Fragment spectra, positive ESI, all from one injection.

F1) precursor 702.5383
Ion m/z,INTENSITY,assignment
57.0702,535,C4H9+
71.0856,602,C5H11+
85.1012,464,C6H13+
87.0440,137,C4H7O2+
89.0597,999,C4H9O2+
103.0389,108,C4H7O3+
117.0910,99,C6H13O2+
133.0859,682,C6H13O3+
177.1120,257,C8H17O4+
702.5293,81,precursor
Result: Best ion formula, uncertain: C35H76NO12+. This scan alone may not settle the call. It comes off at 430 s.

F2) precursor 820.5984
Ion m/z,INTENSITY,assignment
57.0701,527,C4H9+
59.0494,392,C3H7O+
71.0855,999,C5H11+
87.0440,96,C4H7O2+
89.0596,354,C4H9O2+
117.0909,150,C6H13O2+
133.0858,269,C6H13O3+
171.1742,159,C11H23O+
177.1120,104,C8H17O4+
229.2160,247,C14H29O2+
Result: C40H86NO15+; most likely C40H82O15 as [M+NH4]+. No structure assigned. It comes off at 422 s.
Chance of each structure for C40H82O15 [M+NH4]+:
  0.21 CCCCCCCCOCC(C)OCC(C)OCC(C)OCC(C)OCCOCCOCCOCCOCCOCCOCCOCCOCCOCCO (in silico)
  0.79 something else

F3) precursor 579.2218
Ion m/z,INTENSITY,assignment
57.0702,72,C4H9+
59.0494,41,C3H7O+
71.0856,86,C5H11+
89.0597,73,C4H9O2+
105.0335,440,C7H5O+
149.0597,926,C9H9O2+
163.0753,999,C10H11O2+
164.0787,48,
193.0860,147,C11H13O3+
215.1276,119,C11H19O4+
Result: Best ion formula, uncertain: C32H35O10+. This ion alone may not settle the call. It comes off at 432 s.

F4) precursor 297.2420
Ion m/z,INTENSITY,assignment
69.0699,496,C5H9+
81.0699,810,C6H9+
83.0855,595,C6H11+
93.0699,487,C7H9+
95.0855,873,C7H11+
107.0855,553,C8H11+
121.1011,999,C9H13+
135.1167,766,C10H15+
233.2262,982,C17H29+ loss of CH2O2 + H2O
279.2318,547,C18H31O2+ loss of H2O
Result: Ion formula C18H33O3+; adduct and structure open. It comes off at 429 s.

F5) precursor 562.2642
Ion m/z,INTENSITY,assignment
57.0702,71,C4H9+
71.0856,67,C5H11+
89.0596,112,C4H9O2+
105.0334,301,C7H5O+
127.0752,51,C7H11O2+
133.0859,69,C6H13O3+
149.0596,749,C9H9O2+
163.0752,999,C10H11O2+
193.0860,142,C11H13O3+
365.1591,105,C19H25O7+
Result: C29H40NO10+; most likely C29H36O10 as [M+NH4]+. No structure assigned. Likely class: Benzene and substituted derivatives. It comes off at 422 s.

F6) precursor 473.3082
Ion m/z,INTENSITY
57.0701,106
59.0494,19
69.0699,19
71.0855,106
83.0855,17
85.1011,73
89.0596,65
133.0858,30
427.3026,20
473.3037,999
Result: Losses from the precursor: CH2O2 to 427.3026. Fragments with one fitting formula: 133.0858 C6H13O3+, 89.0596 C4H9O2+, 85.1011 C6H13+, 83.0855 C6H11+, 71.0855 C5H11+, 69.0699 C5H9+, 59.0494 C3H7O+, 57.0701 C4H9+. Formula: undetermined. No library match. It comes off at 427 s.

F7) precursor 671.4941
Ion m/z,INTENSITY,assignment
57.0702,669,C4H9+
59.0494,281,C3H7O+
71.0856,831,C5H11+
85.1011,790,C6H13+
87.0440,194,C4H7O2+
89.0596,999,C4H9O2+
133.0858,659,C6H13O3+
177.1120,176,C8H17O4+
199.2055,81,C13H27O+
241.2159,144,C15H29O2+
Result: Tentatively CCCCCCCCCCCCOCCOCCOCCOCCOCCOCCOCCOCCOCCOCCOCCO or a related isomer (C34H70O12, [M+H]+). It comes off at 430 s.
Chance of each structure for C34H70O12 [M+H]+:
  0.50 CCCCCCCCCCCCOCCOCCOCCOCCOCCOCCOCCOCCOCCOCCOCCO
  0.50 something else

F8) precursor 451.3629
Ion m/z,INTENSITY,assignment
57.0702,808,C4H9+
59.0494,413,C3H7O+
71.0856,999,C5H11+
85.1012,754,C6H13+
89.0597,531,
133.0859,187,
177.1121,95,
195.1227,82,C8H19O5+
227.2005,72,C14H27O2+
241.2160,167,C15H29O2+
Result: Tentatively Hexaethylene glycol monododecyl ether, CCCCCCCCCCCCOCCOCCOCCOCCOCCOCCO or a related isomer (C24H50O7, [M+H]+). It comes off at 433 s.
Chance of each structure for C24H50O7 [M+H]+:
  0.52 Hexaethylene glycol monododecyl ether, CCCCCCCCCCCCOCCOCCOCCOCCOCCOCCO
  0.48 something else

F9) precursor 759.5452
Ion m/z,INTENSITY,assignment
57.0702,500,C4H9+
59.0494,227,C3H7O+
71.0856,659,C5H11+
85.1012,566,C6H13+
87.0440,286,C4H7O2+
89.0597,999,C4H9O2+
101.0597,173,C5H9O2+
133.0859,628,C6H13O3+
177.1121,187,C8H17O4+
241.2158,89,C15H29O2+
Result: Tentatively CCCCCCCCCCCCOCCOCCOCCOCCOCCOCCOCCOCCOCCOCCOCCOCCOCCO or a related isomer (C38H78O14, [M+H]+). It comes off at 429 s.
Chance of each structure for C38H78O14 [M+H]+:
  0.61 CCCCCCCCCCCCOCCOCCOCCOCCOCCOCCOCCOCCOCCOCCOCCOCCOCCO
  0.39 something else

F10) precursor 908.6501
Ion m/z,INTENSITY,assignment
71.0855,999,C5H11+
87.0440,129,C4H7O2+
89.0596,453,C4H9O2+
113.1324,59,C8H17+
117.0909,196,C6H13O2+
133.0858,340,C6H13O3+
171.1742,155,C11H23O+
177.1120,125,C8H17O4+
229.2159,256,C14H29O2+
908.6444,63,precursor
Result: Tentatively CCCCCCCCCCCCOCCOCCOCCOCCOCCOCCOCCOCCOCCOCCOCCOCCOCCOCCOCCOCCO or a related isomer (C44H90O17, [M+NH4]+). This scan alone may not settle the call. It comes off at 420 s.
Chance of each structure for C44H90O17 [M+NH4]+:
  0.18 CCCCCCCCCCCCOCCOCCOCCOCCOCCOCCOCCOCCOCCOCCOCCOCCOCCOCCOCCOCCO
  0.82 something else

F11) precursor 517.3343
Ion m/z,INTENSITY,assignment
57.0701,926,C4H9+
59.0494,214,C3H7O+
71.0855,999,C5H11+
83.0854,220,C6H11+
85.1011,613,C6H13+
89.0596,799,C4H9O2+
97.1012,206,C7H13+
133.0858,344,C6H13O3+
227.1277,275,C12H19O4+
245.1381,204,C12H21O5+
Result: C25H50NaO9+; most likely C25H50O9 as [M+Na]+. No structure assigned. Likely class: Carboxylic acids and derivatives. This ion alone may not settle the call. It comes off at 425 s.

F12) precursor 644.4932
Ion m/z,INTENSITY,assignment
57.0701,616,C4H9+
59.0494,188,C3H7O+
71.0855,714,C5H11+
85.1011,724,C6H13+
89.0596,999,C4H9O2+
133.0858,656,C6H13O3+
177.1120,242,C8H17O4+
199.2055,128,C13H27O+
257.2472,111,C16H33O2+
371.2269,120,C16H35O9+
Result: Tentatively CCCCCCCCCCCCOCCOCCOCCOCCOCCOCCOCCOCCOCCOCCO or a related isomer (C32H66O11, [M+NH4]+). Likely class: Organooxygen compounds. It comes off at 434 s.
Chance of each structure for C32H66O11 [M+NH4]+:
  0.53 CCCCCCCCCCCCOCCOCCOCCOCCOCCOCCOCCOCCOCCOCCO
  0.47 something else

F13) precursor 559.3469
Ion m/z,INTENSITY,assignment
57.0702,345,C4H9+
97.1012,435,C7H13+
125.0960,698,C8H13O+
127.1117,216,C8H15O+
189.1121,754,C9H17O4+
227.1276,999,C12H19O4+
371.2425,613,C20H35O6+
397.2216,414,C21H33O7+
415.2324,310,C21H35O8+
541.3367,248,C29H49O9+ loss of H2O
Result: Best ion formula, uncertain: C29H51O10+. It comes off at 419 s.

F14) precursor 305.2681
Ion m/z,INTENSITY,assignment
57.0701,907,C4H9+
59.0494,141,C3H7O+
71.0855,999,C5H11+
73.0284,90,C3H5O2+
85.1011,805,C6H13+
89.0596,849,
113.0596,183,C6H9O2+
114.0630,100,
133.0858,145,
151.0963,295,C6H15O4+
Result: Tentatively 2-[2-(2-undecoxyethoxy)ethoxy]ethanol, CCCCCCCCCCCOCCOCCOCCO or a related isomer (C17H36O4, [M+H]+). It comes off at 415 s.
Chance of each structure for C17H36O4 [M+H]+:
  0.69 2-[2-(2-undecoxyethoxy)ethoxy]ethanol, CCCCCCCCCCCOCCOCCOCCO
  0.04 2-[2-[2-(2-methyldecoxy)ethoxy]ethoxy]ethanol, CCCCCCCCC(C)COCCOCCOCCO
  0.27 something else

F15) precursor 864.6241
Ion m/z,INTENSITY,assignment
71.0855,999,C5H11+
87.0440,102,C4H7O2+
89.0596,390,C4H9O2+
113.1324,58,C8H17+
117.0909,141,C6H13O2+
133.0858,285,C6H13O3+
171.1742,147,C11H23O+
177.1120,100,C8H17O4+
229.2160,236,C14H29O2+
864.6215,50,precursor
Result: C42H90NO16+; most likely C42H86O16 as [M+NH4]+. No structure assigned. This scan alone may not settle the call. It comes off at 421 s.
Chance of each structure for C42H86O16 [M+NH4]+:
  0.30 CCCCCCCCCCCCOCCOCCOCCOCCOCCOCCOCCOCCOCCOCCOCCOCCOCCOCCOCCO
  0.70 something else

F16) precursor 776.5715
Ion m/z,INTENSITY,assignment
57.0701,607,C4H9+
59.0493,412,C3H7O+
71.0855,999,C5H11+
87.0440,70,C4H7O2+
89.0596,341,C4H9O2+
117.0909,142,C6H13O2+
133.0858,242,C6H13O3+
171.1741,154,C11H23O+
177.1119,97,C8H17O4+
229.2159,245,C14H29O2+
Result: Best ion formula, uncertain: C38H82NO14+. It comes off at 423 s.
Chance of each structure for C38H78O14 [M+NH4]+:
  0.22 CCCCCCCCOCC(C)OCC(C)OCC(C)OCC(C)OCCOCCOCCOCCOCCOCCOCCOCCOCCO (in silico)
  0.78 something else

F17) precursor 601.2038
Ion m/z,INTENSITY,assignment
57.0701,288,C4H9+
59.0494,187,C3H7O+
71.0855,385,C5H11+
85.1011,274,C6H13+
89.0596,331,C4H9O2+
133.0858,258,C6H13O3+
233.0783,326,C11H14NaO4+
381.0939,154,C19H18NaO7+
479.1674,100,C25H28NaO8+
601.2040,999,precursor
Result: C32H34NaO10+; most likely C32H34O10 as [M+Na]+. No structure assigned. This ion alone may not settle the call. It comes off at 430 s.

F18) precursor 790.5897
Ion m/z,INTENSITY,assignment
57.0701,483,C4H9+
71.0855,544,C5H11+
73.0648,79,C4H9O+
85.1011,404,C6H13+
87.0440,174,C4H7O2+
89.0596,999,C4H9O2+
103.0389,93,C4H7O3+
117.0909,116,C6H13O2+
133.0858,677,C6H13O3+
177.1120,241,C8H17O4+
Result: C39H84NO14+; most likely C39H80O14 as [M+NH4]+. No structure assigned. It comes off at 428 s.
Chance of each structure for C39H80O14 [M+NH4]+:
  0.26 CCCCCCCCCCCCCOCCOCCOCCOCCOCCOCCOCCOCCOCCOCCOCCOCCOCCO
  0.05 CC(C)CCCCCCCCCCOCCOCCOCCOCCOCCOCCOCCOCCOCCOCCOCCOCCOCCO
  0.69 something else

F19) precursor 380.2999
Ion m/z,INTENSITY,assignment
57.0701,206,C4H9+
59.0494,47,C3H7O+
71.0855,291,C5H11+
85.1011,200,C6H13+
87.0440,999,C4H7O2+
89.0596,133,C4H9O2+
133.0858,46,C6H13O3+
195.1226,90,C8H19O5+
339.1572,31,
363.3103,42,
Result: C19H42NO6+; most likely C19H38O6 as [M+NH4]+. No structure assigned. It comes off at 415 s.

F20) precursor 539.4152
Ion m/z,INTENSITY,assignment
57.0702,797,C4H9+
59.0494,335,C3H7O+
71.0856,999,C5H11+
85.1011,938,C6H13+
89.0597,746,C4H9O2+
133.0859,446,C6H13O3+
177.1121,148,C8H17O4+
227.2003,94,C14H27O2+
241.2160,185,C15H29O2+
283.1750,97,C12H27O7+
Result: Tentatively Octaethylene glycol monododecyl ether, CCCCCCCCCCCCOCCOCCOCCOCCOCCOCCOCCOCCO or a related isomer (C28H58O9, [M+H]+). It comes off at 432 s.
Chance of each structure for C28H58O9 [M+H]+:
  0.69 Octaethylene glycol monododecyl ether, CCCCCCCCCCCCOCCOCCOCCOCCOCCOCCOCCOCCO
  0.31 something else

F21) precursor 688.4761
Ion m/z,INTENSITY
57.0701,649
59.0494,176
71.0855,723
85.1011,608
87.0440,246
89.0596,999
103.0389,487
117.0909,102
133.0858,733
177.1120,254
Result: Fragments with one fitting formula: 133.0858 C6H13O3+, 117.0909 C6H13O2+, 103.0389 C4H7O3+, 89.0596 C4H9O2+, 87.0440 C4H7O2+, 85.1011 C6H13+, 71.0855 C5H11+, 59.0494 C3H7O+, 57.0701 C4H9+. Ranked ion formulas (unconfirmed): C40H66NO8+ (score 0.20, explains 97%). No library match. It comes off at 413 s.

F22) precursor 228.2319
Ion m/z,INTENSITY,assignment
57.0701,92,C4H9+
81.0698,82,C6H9+
83.0854,100,C6H11+
88.0756,78,C4H10NO+
95.0855,202,C7H11+
109.1011,143,C8H13+
163.9646,119,
175.1479,132,
186.9807,80,
228.2319,999,precursor
Result: Best ion formula, uncertain: C14H30NO+. It comes off at 420 s.
Chance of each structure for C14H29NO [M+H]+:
  0.07 N-dodecylacetamide, CCCCCCCCCCCCNC(C)=O
  0.04 Tetradecanamide, CCCCCCCCCCCCCC(N)=O
  0.89 something else

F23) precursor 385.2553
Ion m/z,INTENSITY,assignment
57.0701,12,C4H9+
83.0854,10,C6H11+
95.0854,18,C7H11+
101.0597,10,C5H9O2+
109.1011,14,C8H13+
111.0440,11,C6H7O2+
187.0575,21,C6H12NaO5+
283.2627,78,C18H35O2+
327.2505,16,C17H36NaO4+ loss of C2H2O2
385.2537,999,precursor
Result: C19H38NaO6+; most likely C19H38O6 as [M+Na]+. No structure assigned. This ion alone may not settle the call. It comes off at 414 s.

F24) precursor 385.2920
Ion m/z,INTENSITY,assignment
57.0702,14,C4H9+
67.0544,10,C5H7+
69.0700,9,C5H9+
81.0699,14,C6H9+
83.0855,11,C6H11+
95.0854,21,C7H11+
97.1011,9,C7H13+
109.1011,13,C8H13+
324.3264,9,
385.2922,999,precursor
Result: Likely 3,6,9,12-Tetraoxatetracosan-1-ol, CCCCCCCCCCCCOCCOCCOCCOCCO or a close isomer (C20H42O5, [M+Na]+). Likely class: Organooxygen compounds. This ion alone may not settle the call. It comes off at 434 s.

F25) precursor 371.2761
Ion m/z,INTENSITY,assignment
57.0701,14,C4H9+
81.0698,12,C6H9+
83.0855,9,C6H11+
89.0596,16,
95.0854,15,C7H11+
97.1011,9,C7H13+
105.0336,7,
109.1011,12,C8H13+
133.0857,9,
371.2766,999,precursor
Result: C19H40NaO5+; most likely C19H40O5 as [M+Na]+. No structure assigned. This ion alone may not settle the call. It comes off at 411 s.

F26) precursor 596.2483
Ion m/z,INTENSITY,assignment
57.0702,50,C4H9+
71.0856,81,C5H11+
89.0597,65,C4H9O2+
105.0334,330,C7H5O+
149.0596,952,C9H9O2+
150.0630,46,
163.0752,999,C10H11O2+
164.0786,50,
193.0859,232,C11H13O3+
215.1277,332,C11H19O4+
Result: C32H38NO10+; most likely C32H34O10 as [M+NH4]+. No structure assigned. It comes off at 430 s.

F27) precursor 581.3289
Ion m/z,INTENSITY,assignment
57.0701,58,C4H9+
89.0596,50,C4H9O2+
97.1011,34,C7H13+
125.0960,59,C8H13O+
189.1120,50,C9H17O4+
211.0939,139,C9H16NaO4+
227.1275,74,C12H19O4+
393.2243,205,C20H34NaO6+
437.2140,73,C21H34NaO8+
581.3287,999,precursor
Result: Best ion formula, uncertain: C29H50NaO10+. It comes off at 419 s.

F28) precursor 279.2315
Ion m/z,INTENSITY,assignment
67.0543,425,C5H7+
69.0699,576,C5H9+
81.0698,626,C6H9+
83.0854,324,C6H11+
95.0854,606,C7H11+
109.1011,393,C8H13+
135.1167,335,C10H15+
149.0232,999,
153.1272,531,C10H17O+
279.2315,710,precursor
Result: Ion formula C18H31O2+; adduct and structure open. It comes off at 425 s.

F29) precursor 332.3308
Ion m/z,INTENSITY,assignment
58.0654,131,C3H8N+
91.0541,391,C7H7+
92.0575,14,
149.0596,22,
227.2003,131,
240.2683,225,C16H34N+ loss of C7H8
241.2717,21,
332.3307,999,precursor
Result: Likely Benzyl-dimethyl-tetradecylammonium, CCCCCCCCCCCCCC[N+](C)(C)Cc1ccccc1 or a close isomer (C23H42N, [M]+). Likely class: Benzene and substituted derivatives. It comes off at 419 s.
Chance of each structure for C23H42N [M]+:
  0.83 Benzyl-dimethyl-tetradecylammonium, CCCCCCCCCCCCCC[N+](C)(C)Cc1ccccc1
  0.17 something else

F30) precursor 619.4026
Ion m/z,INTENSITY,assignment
57.0701,26,C4H9+
59.0493,10,C3H7O+
71.0855,32,C5H11+
87.0440,11,C4H7O2+
89.0596,39,C4H9O2+
133.0859,22,C6H13O3+
177.1121,9,C8H17O4+
419.2253,10,C18H36NaO9+
499.3602,39,C26H52NaO7+
619.4012,999,precursor
Result: Tentatively CCCCCCCCCCCC(=O)OCCOCCOCCOCCOCCOCCOCCOCCOCCO or a related isomer (C30H60O11, [M+Na]+). This ion alone may not settle the call. It comes off at 416 s.

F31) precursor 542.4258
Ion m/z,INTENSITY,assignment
57.0701,618,C4H9+
59.0494,187,C3H7O+
71.0855,798,C5H11+
85.1011,665,C6H13+
87.0440,88,C4H7O2+
89.0596,999,C4H9O2+
133.0858,819,C6H13O3+
177.1119,284,C8H17O4+
327.2009,233,C14H31O8+
525.4000,94,C27H57O9+ loss of NH3
Result: Tentatively CCCCCCCCCCOCC(C)OCCOCCOCCOCCOCCOCCOCCO or a related isomer (C27H56O9, [M+NH4]+). Likely class: Organooxygen compounds. It comes off at 416 s.
Chance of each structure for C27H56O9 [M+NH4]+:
  0.39 CCCCCCCCCCOCC(C)OCCOCCOCCOCCOCCOCCOCCO
  0.04 CCCCCCCCCCOCCCOCCOCCOCCOCCOCCOCCOCCO (in silico)
  0.03 CCCCCCCCCCCOCCOCCOCCOCCOCCOCCOCCOCCO
  0.54 something else

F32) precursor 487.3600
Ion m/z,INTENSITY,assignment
57.0702,16,C4H9+
71.0856,16,C5H11+
81.0699,13,C6H9+
89.0597,17,
95.0855,19,C7H11+
107.0855,12,C8H11+
231.0833,15,C8H16NaO6+
429.3182,64,C22H46NaO6+ loss of C3H6O
443.2967,14,C22H44NaO7+ loss of C3H8
487.3591,999,precursor
Result: Tentatively CCCCCCCCCCCCCOCCOCCOCCOCCOCCOCCO or a related isomer (C25H52O7, [M+Na]+). This scan alone may not settle the call. It comes off at 434 s.
Chance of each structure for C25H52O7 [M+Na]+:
  0.60 CCCCCCCCCCCCCOCCOCCOCCOCCOCCOCCO
  0.40 something else

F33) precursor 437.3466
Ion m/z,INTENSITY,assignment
57.0701,773,C4H9+
59.0493,247,C3H7O+
71.0855,999,C5H11+
85.1011,728,C6H13+
89.0596,585,C4H9O2+
103.0752,63,C5H11O2+
133.0858,507,C6H13O3+
143.0701,63,C7H11O3+
177.1119,63,C8H17O4+
239.1485,123,C10H23O6+
Result: Tentatively CCCCCCCCCCCOCCOCCOCCOCCOCCOCCO or a related isomer (C23H48O7, [M+H]+). Likely class: Organooxygen compounds. It comes off at 412 s.
Chance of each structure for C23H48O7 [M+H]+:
  0.57 CCCCCCCCCCCOCCOCCOCCOCCOCCOCCO
  0.43 something else

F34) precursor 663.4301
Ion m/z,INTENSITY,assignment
71.0856,35,C5H11+
89.0597,65,C4H9O2+
107.0854,31,C8H11+
125.0960,32,C8H13O+
163.1115,51,C11H15O+
184.0733,37,C9H12O4+•
205.1221,87,C13H17O2+
223.1326,149,C13H19O3+
543.3870,90,C28H56NaO8+
663.4280,999,precursor
Result: Best ion formula, uncertain: C32H64NaO12+. This ion alone may not settle the call. It comes off at 416 s.

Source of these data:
Source given for the study: built environment
Mass spectrometer: Q Exactive
Study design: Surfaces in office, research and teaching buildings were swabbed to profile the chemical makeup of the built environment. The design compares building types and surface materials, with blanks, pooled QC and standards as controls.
Surface location: building_door_handle
Material: metal surface swab
Setting: office building
Method: C18 positive ESI Q Exactive Plus
Extract: 50% ethanol
Title: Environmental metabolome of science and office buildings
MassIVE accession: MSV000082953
